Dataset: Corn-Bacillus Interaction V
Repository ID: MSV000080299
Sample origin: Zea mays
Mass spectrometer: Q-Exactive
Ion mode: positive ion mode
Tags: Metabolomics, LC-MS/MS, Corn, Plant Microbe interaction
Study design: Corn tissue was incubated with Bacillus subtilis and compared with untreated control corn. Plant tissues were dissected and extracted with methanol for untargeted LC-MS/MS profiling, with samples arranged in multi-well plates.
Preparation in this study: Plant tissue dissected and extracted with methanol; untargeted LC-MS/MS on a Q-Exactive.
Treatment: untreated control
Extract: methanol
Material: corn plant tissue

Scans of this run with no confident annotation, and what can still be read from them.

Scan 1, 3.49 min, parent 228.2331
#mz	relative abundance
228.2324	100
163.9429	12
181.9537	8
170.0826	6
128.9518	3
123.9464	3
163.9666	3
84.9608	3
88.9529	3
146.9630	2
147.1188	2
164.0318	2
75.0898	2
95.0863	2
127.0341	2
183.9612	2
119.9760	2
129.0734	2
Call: Reads as inorganic or metal-containing ion. Confidence 0.80.

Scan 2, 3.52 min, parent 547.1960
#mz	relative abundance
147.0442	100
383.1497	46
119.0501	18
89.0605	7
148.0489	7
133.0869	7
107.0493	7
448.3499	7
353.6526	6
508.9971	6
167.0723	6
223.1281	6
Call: Ion formula probably C31H31O9+. Confidence 0.77.
Peaks: m/z 107.0493 C7H7O+ | m/z 119.0501 C8H7O+ | m/z 147.0442 C9H7O2+ | m/z 383.1497 C22H23O6+ loss of C9H8O3

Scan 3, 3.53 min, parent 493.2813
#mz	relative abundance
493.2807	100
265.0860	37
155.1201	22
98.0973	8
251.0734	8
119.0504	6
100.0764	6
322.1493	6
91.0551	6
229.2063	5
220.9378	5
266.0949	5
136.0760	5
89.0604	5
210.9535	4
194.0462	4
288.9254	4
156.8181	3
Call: Tentatively O=C1C2c3cc(ccc3OC2c2ccc(O)cc2)C2CC(O)=NCCCN1CCCCNCCCN2 or a related isomer (C28H36N4O4, [M+H]+). Likely class: 2-arylbenzofuran flavonoids. This scan alone may not settle the call. Confidence 0.51.
Chance of each structure for C28H36N4O4 [M+H]+: O=C1C2c3cc(ccc3OC2c2ccc(O)cc2)C2CC(O)=NCCCN1CCCCNCCCN2, p=30% | O=C1CC2NCCCCNCCCN(CCCN1)C(=O)C1c3cc2ccc3OC1c1ccc(O)cc1, p=7% | O=C1CC2NCCCNCCCCN(CCCN1)C(=O)C=Cc1ccc(O)c(c1)Oc1ccc2cc1, p=6% | O=C1CC2NCCCNCCCCN(CCCN1)C(=O)C1c3c(cccc32)OC1c1ccc(O)cc1, p=5% | not listed, p=52%
Peaks: m/z 91.0551 C7H7+ | m/z 98.0973 C6H12N+ | m/z 100.0764 C5H10NO+ | m/z 136.0760 C8H10NO+ | m/z 265.0860 C17H13O3+ | m/z 266.0949 C17H14O3+• | m/z 493.2807 C28H37N4O4+ (precursor)

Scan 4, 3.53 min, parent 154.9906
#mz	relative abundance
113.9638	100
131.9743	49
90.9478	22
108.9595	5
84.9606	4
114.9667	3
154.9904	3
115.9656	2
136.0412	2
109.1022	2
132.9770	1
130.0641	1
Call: Reads as inorganic or metal-containing ion. Confidence 0.80.

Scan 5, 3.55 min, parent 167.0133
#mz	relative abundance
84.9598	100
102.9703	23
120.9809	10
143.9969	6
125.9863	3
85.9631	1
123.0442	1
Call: Reads as inorganic or metal-containing ion. Confidence 0.80.

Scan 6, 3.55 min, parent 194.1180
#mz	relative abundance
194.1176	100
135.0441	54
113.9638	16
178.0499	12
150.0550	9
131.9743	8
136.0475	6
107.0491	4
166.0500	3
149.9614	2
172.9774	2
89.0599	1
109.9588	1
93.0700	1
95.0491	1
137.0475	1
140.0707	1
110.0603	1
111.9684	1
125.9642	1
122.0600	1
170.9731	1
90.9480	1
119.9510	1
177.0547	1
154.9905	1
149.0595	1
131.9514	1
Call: C11H16NO2+; most likely C11H15NO2 as [M+H]+. No structure assigned. Confidence 0.74.
Peaks: m/z 107.0491 C7H7O+ loss of C4H9NO | m/z 135.0441 C8H7O2+ loss of C3H9N | m/z 150.0550 C8H8NO2+ loss of C3H8 | m/z 194.1176 C11H16NO2+ (precursor)

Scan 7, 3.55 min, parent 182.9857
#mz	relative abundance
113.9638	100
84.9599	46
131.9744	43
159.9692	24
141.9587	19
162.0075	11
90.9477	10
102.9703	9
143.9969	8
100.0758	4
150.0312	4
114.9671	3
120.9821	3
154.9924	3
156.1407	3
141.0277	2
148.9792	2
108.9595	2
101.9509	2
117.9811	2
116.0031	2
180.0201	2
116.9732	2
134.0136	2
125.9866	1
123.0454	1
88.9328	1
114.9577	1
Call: Reads as inorganic or metal-containing ion. Confidence 0.80.

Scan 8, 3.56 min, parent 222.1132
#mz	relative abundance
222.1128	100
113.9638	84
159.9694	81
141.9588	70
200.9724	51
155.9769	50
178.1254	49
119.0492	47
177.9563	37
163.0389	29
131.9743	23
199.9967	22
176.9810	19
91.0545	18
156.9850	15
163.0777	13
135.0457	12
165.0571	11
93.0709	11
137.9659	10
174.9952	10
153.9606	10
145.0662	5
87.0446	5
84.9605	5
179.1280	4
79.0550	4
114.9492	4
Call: Ion formula probably C12H16NO3+. This scan alone may not settle the call. Much of the strong signal is not assigned to this ion.

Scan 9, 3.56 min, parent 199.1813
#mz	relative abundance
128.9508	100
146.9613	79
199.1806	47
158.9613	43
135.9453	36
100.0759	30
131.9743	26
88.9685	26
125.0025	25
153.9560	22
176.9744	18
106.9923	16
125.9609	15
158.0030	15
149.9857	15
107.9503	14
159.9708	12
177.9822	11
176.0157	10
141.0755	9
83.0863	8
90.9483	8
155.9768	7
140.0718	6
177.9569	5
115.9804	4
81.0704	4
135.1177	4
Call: Ion formula probably C11H23N2O+. The call may need more than this one scan. Much of the strong signal is not assigned to this ion.

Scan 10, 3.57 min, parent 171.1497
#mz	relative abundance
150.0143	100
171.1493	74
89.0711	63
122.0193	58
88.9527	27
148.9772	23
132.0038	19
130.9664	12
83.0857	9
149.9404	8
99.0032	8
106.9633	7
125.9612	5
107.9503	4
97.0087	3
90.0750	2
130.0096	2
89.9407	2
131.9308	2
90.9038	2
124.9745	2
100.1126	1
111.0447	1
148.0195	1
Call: Ion formula probably C9H19N2O+. The call may need more than this one scan. Much of the strong signal is not assigned to this ion.

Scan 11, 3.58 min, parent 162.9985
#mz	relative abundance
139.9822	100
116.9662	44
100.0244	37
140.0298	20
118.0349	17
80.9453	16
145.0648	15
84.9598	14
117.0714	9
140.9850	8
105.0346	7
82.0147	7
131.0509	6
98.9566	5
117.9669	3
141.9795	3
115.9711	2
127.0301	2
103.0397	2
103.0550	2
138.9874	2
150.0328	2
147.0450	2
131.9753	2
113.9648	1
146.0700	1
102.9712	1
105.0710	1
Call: Reads as inorganic or metal-containing ion. This scan alone may not settle the call. Confidence 0.74.

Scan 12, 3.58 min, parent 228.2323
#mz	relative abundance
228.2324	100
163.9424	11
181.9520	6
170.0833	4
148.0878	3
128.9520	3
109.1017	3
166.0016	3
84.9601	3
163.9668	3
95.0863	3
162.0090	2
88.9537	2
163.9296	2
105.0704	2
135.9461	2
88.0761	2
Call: Ion formula probably C14H30NO+. This scan alone may not settle the call.

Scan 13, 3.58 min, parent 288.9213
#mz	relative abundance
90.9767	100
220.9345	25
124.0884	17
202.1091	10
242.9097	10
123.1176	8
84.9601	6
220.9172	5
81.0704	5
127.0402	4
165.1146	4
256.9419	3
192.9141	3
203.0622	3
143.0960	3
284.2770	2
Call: Reads as inorganic or metal-containing ion. Confidence 0.80.

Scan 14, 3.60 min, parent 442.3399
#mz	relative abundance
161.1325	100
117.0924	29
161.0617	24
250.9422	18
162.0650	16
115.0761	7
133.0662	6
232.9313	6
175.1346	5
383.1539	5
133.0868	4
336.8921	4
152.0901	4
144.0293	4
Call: Ion formula probably C21H48NO8+. This scan alone may not settle the call. Confidence 0.53.
Chance of each structure for C21H44O8 [M+NH4]+: PPG (7), CC(O)COC(C)COC(C)COC(C)COC(C)COC(C)COC(C)CO, p=34% | not listed, p=66%
Peaks: m/z 115.0761 C6H11O2+ | m/z 133.0868 C6H13O3+ | m/z 161.1325 C12H17+

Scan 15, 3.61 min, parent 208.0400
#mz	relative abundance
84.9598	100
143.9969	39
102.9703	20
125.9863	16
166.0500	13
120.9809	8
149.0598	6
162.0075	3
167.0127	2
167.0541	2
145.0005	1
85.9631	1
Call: Reads as calcium adduct ion (CaC7H10N3O2+). Confidence 0.80.

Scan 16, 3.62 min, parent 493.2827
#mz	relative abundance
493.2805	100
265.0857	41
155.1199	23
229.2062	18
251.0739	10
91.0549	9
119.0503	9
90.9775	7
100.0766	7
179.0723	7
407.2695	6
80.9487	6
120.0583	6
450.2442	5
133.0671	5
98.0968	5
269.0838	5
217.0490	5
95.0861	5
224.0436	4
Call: C28H37N4O4+; most likely C28H36N4O4 as [M+H]+. No structure assigned. This scan alone may not settle the call. Confidence 0.74.
Chance of each structure for C28H36N4O4 [M+H]+: O=C1C2c3cc(ccc3OC2c2ccc(O)cc2)C2CC(O)=NCCCN1CCCCNCCCN2, p=25% | O=C1CC2NCCCNCCCCN(CCCN1)C(=O)C=Cc1ccc(O)c(c1)Oc1ccc2cc1, p=9% | O=C1CC2NCCCNCCCCN(CCCN1)C(=O)C1c3c(cccc32)OC1c1ccc(O)cc1, p=8% | O=C1CC2NCCCCNCCCN(CCCN1)C(=O)C1c3cc2ccc3OC1c1ccc(O)cc1, p=4% | not listed, p=54%
Peaks: m/z 91.0549 C7H7+ | m/z 95.0861 C7H11+ | m/z 98.0968 C6H12N+ | m/z 100.0766 C5H10NO+ | m/z 179.0723 C13H9N+• | m/z 217.0490 C12H9O4+ | m/z 265.0857 C17H13O3+ | m/z 269.0838 C19H11NO+• | m/z 407.2695 C26H35N2O2+ loss of C2H2N2O2 | m/z 493.2805 C28H37N4O4+ (precursor)

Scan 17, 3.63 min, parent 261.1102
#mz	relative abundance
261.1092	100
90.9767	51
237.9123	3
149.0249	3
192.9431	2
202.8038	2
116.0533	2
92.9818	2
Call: Reads as inorganic or metal-containing ion. Confidence 0.80.

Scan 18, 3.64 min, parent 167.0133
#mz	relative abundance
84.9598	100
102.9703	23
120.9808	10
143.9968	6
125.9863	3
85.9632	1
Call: Reads as inorganic or metal-containing ion. Confidence 0.80.

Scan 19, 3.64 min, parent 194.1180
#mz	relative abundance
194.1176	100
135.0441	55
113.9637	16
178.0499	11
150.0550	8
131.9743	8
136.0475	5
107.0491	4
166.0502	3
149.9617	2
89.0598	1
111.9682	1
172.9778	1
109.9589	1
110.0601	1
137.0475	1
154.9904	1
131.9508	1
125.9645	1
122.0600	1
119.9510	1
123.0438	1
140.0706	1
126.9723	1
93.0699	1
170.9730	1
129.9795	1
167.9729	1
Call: C11H16NO2+; most likely C11H15NO2 as [M+H]+. No structure assigned. Confidence 0.74.
Peaks: m/z 107.0491 C7H7O+ loss of C4H9NO | m/z 135.0441 C8H7O2+ loss of C3H9N | m/z 150.0550 C8H8NO2+ loss of C3H8 | m/z 194.1176 C11H16NO2+ (precursor)
